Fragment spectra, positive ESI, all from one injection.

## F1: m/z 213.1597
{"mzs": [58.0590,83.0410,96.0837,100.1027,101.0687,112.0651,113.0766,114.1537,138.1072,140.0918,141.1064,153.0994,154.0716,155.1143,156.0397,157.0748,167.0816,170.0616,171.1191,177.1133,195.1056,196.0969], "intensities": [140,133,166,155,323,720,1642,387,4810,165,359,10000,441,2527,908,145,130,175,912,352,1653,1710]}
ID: Ion formula probably C11H21N2O2+. Much of the strong signal is not assigned to this ion. Observed at 5279 s.

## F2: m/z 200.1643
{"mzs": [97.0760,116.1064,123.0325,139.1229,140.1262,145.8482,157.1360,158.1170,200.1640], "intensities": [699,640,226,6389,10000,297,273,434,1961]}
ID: Ion formula probably C11H22NO2+. This spectrum alone may not be enough to confirm it. Observed at 5271 s.

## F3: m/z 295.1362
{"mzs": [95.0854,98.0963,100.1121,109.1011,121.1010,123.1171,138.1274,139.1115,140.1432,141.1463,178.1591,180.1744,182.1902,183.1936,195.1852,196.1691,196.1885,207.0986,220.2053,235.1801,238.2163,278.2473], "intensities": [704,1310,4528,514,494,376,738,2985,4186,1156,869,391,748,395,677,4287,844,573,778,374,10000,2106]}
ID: Small ions: 109.1011 C8H13+, 100.1121 C6H14N+, 98.0963 C6H12N+, 95.0854 C7H11+. Observed at 5303 s.

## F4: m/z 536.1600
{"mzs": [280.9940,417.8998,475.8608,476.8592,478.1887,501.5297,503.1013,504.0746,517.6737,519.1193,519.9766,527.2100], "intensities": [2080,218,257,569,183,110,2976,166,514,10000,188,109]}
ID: Formula candidates: C21H30NO15+ 0.10. Observed at 5271 s.

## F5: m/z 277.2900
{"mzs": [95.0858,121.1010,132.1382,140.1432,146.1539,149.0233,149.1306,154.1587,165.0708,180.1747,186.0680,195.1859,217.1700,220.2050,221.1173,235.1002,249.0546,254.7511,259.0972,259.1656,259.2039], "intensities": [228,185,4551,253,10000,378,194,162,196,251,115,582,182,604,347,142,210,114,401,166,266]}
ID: Unassigned. Observed at 5208 s.

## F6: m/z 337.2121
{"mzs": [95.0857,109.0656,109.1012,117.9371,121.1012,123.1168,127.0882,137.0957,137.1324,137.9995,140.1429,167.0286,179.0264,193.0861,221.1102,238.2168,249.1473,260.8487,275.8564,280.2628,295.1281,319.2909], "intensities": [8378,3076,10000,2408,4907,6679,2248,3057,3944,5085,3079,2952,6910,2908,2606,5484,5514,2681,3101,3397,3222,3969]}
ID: Ion formula probably C18H29N2O4+. (p = 0.62). Observed at 5216 s.
Assigned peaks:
m/z 249.1473 C15H21O3+ (loss of C3H8N2O)
m/z 238.2168 C15H28NO+ (loss of C3HNO3)
m/z 193.0861 C11H13O3+
m/z 140.1429 C9H18N+
m/z 137.1324 C10H17+
m/z 137.0957 C9H13O+
m/z 123.1168 C9H15+
m/z 121.1012 C9H13+
m/z 109.1012 C8H13+
m/z 109.0656 C7H9O+
m/z 95.0857 C7H11+

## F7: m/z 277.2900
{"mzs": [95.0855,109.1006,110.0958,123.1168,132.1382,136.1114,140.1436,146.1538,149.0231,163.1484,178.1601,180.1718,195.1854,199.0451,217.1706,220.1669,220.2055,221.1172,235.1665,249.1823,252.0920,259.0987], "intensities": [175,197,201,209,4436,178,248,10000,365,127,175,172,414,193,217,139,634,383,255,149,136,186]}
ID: Not annotated. Observed at 5272 s.

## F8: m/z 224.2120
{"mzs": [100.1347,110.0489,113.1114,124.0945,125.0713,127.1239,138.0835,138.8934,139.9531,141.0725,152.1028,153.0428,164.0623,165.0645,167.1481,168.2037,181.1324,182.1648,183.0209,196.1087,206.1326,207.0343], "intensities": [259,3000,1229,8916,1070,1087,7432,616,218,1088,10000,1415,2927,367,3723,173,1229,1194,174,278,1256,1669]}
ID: Composition C13H26N3+; not identified further. A better scan would help confirm this. Much of the strong signal is not assigned to this ion. Observed at 5287 s.

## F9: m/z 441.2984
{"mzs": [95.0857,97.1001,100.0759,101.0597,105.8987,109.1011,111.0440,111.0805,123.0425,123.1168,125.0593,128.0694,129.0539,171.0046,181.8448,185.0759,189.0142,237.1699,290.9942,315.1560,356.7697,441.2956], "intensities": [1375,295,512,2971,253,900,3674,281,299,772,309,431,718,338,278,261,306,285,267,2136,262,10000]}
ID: Tentatively Diisononyl phthalate, CC(C)CCCCCCOC(=O)c1ccccc1C(=O)OCCCCCCC(C)C or a related isomer (C26H42O4, [M+Na]+). (p = 0.64). Observed at 5231 s.
Assigned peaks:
m/z 441.2956 precursor
m/z 315.1560 C17H24NaO4+
m/z 129.0539 C6H9O3+
m/z 125.0593 C7H9O2+
m/z 123.1168 C9H15+
m/z 123.0425 C5H8NaO2+
m/z 111.0805 C7H11O+
m/z 111.0440 C6H7O2+
m/z 109.1011 C8H13+
m/z 101.0597 C5H9O2+
m/z 97.1001 C7H13+
m/z 95.0857 C7H11+
Candidates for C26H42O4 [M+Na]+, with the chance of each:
Diisononyl phthalate, CC(C)CCCCCCOC(=O)c1ccccc1C(=O)OCCCCCCC(C)C 31%
other 69%

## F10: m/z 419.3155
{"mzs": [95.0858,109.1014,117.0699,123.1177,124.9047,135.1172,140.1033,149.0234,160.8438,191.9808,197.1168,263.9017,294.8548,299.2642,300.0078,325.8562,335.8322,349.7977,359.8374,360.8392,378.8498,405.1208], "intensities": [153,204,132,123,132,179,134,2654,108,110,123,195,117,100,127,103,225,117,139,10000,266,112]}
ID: Ion formula probably C26H43O4+. A better scan would help confirm this. Much of the strong signal is not assigned to this ion. Observed at 5226 s.

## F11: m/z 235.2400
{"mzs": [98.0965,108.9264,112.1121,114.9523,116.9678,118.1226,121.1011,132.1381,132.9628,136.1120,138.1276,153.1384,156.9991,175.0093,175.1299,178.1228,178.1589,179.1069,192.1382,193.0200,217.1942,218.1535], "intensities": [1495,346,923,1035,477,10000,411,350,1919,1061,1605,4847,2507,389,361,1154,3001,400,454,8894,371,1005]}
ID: Possibly a dimer of the ion at 118.1226. Small ions: 118.1226 C6H16NO+. Observed at 5287 s.

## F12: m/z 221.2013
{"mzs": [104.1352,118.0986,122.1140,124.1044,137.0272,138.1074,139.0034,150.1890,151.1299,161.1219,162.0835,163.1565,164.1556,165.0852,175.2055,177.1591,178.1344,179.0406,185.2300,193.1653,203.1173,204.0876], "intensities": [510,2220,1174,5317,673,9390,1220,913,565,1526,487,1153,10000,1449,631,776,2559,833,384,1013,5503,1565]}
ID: Ion formula probably C14H25N2+. Much of the strong signal is not assigned to this ion. Observed at 5257 s.

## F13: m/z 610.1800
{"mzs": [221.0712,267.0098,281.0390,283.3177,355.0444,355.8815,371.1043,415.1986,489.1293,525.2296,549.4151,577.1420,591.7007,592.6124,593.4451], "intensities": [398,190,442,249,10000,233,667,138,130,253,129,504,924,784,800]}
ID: Reads as siloxane background ion. A better scan would help confirm this. (p = 0.75). Observed at 5270 s.

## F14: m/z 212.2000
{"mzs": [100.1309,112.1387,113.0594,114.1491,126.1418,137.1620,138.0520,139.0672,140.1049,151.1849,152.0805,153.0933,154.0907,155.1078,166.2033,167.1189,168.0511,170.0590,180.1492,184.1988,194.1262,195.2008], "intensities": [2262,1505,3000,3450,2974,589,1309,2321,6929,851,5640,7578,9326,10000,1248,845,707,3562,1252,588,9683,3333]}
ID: Not annotated. Observed at 5281 s.

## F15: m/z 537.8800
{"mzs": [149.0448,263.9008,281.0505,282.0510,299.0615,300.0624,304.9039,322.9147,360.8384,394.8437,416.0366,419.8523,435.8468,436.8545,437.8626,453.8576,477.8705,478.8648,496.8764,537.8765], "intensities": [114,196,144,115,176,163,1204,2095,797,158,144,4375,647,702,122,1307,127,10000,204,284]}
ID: Reads as inorganic or metal-containing ion. (p = 0.80). Observed at 5250 s.

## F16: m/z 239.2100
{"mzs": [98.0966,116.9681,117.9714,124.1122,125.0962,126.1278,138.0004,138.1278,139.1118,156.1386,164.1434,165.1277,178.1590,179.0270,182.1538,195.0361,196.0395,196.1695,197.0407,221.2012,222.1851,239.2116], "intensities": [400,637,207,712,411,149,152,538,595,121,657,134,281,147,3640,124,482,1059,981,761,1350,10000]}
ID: Likely formula C14H26N2O ([M+H]+, ion C14H27N2O+). (p = 0.71). Observed at 5253 s.
Assigned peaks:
m/z 239.2116 precursor
m/z 222.1851 C14H24NO+ (loss of NH3)
m/z 221.2012 C14H25N2+ (loss of H2O)
m/z 196.1695 C12H22NO+ (loss of C2H5N)
m/z 182.1538 C11H20NO+ (loss of C3H7N)
m/z 178.1590 C12H20N+ (loss of C2H7NO)
m/z 164.1434 C11H18N+ (loss of C3H9NO)
m/z 139.1118 C9H15O+
m/z 138.1278 C9H16N+
m/z 126.1278 C8H16N+
m/z 125.0962 C8H13O+
m/z 124.1122 C8H14N+
m/z 98.0966 C6H12N+

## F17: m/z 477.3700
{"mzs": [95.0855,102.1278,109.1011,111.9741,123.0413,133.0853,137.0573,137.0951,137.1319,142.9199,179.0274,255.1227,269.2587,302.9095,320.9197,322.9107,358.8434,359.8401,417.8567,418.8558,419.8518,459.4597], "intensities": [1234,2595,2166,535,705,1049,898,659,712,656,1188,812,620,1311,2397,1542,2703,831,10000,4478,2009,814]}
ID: Small ions: 109.1011 C8H13+, 102.1278 C6H16N+, 95.0855 C7H11+. Observed at 5288 s.

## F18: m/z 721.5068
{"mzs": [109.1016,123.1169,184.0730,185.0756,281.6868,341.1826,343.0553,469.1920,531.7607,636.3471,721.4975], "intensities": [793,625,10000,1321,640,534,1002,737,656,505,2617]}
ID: Small ions: 123.1169 C9H15+, 109.1016 C8H13+. Observed at 5255 s.

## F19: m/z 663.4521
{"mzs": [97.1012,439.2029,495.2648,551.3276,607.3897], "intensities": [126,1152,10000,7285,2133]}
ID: [M+H]+ of C42H63O4P, probably Tris(2,4-di-tert-butylphenyl)phosphate, CC(C)(C)c1ccc(OP(=O)(Oc2ccc(C(C)(C)C)cc2C(C)(C)C)Oc2ccc(C(C)(C)C)cc2C(C)(C)C)c(C(C)(C)C)c1. Class: Organic phosphoric acids and derivatives. (p = 0.80). Observed at 5300 s.
Assigned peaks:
m/z 607.3897 C38H56O4P+ (loss of C4H8)
m/z 551.3276 C34H48O4P+
m/z 495.2648 C30H40O4P+
m/z 439.2029 C26H32O4P+
Candidates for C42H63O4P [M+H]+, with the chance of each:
Tris(2,4-di-tert-butylphenyl)phosphate, CC(C)(C)c1ccc(OP(=O)(Oc2ccc(C(C)(C)C)cc2C(C)(C)C)Oc2ccc(C(C)(C)C)cc2C(C)(C)C)c(C(C)(C)C)c1 80%
tris(3,5-ditert-butylphenyl) phosphate, CC(C)(C)c1cc(OP(=O)(Oc2cc(C(C)(C)C)cc(C(C)(C)C)c2)Oc2cc(C(C)(C)C)cc(C(C)(C)C)c2)cc(C(C)(C)C)c1 4%
other 16%

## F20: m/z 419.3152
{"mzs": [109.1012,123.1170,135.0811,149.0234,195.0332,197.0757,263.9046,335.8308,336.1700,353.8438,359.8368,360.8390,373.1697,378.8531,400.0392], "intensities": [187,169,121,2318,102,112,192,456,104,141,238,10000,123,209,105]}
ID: Likely formula C26H42O4 ([M+H]+, ion C26H43O4+). Much of the strong signal is not assigned to this ion. Observed at 5290 s.

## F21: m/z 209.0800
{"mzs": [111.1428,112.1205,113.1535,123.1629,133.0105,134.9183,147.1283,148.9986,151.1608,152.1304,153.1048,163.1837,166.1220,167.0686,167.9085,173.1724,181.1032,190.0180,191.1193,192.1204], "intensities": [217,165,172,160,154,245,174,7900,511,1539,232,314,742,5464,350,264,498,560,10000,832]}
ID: Ion formula probably C11H13O4+. A better scan would help confirm this. Much of the strong signal is not assigned to this ion. Observed at 5306 s.

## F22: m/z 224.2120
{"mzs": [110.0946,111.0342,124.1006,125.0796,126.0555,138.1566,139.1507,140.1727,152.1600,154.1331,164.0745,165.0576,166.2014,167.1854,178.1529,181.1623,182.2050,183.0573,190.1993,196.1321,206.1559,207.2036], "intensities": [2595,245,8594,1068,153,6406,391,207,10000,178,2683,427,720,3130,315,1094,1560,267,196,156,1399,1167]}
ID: Composition C13H26N3+; not identified further. A better scan would help confirm this. Much of the strong signal is not assigned to this ion. Observed at 5222 s.

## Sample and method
Organism or sample type: Homo sapiens
Mass spectrometer: LTQ Orbitrap Velos
Preparation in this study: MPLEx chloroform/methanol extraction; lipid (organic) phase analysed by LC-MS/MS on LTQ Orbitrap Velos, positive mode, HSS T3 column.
Sample metadata: extract: MPLEx chloroform/methanol, organic phase; treatment: mock infection; method: lipidomics, positive mode, LTQ Orbitrap Velos, HSS T3 column; time: 36 h; material: primary human airway epithelial cells
Title: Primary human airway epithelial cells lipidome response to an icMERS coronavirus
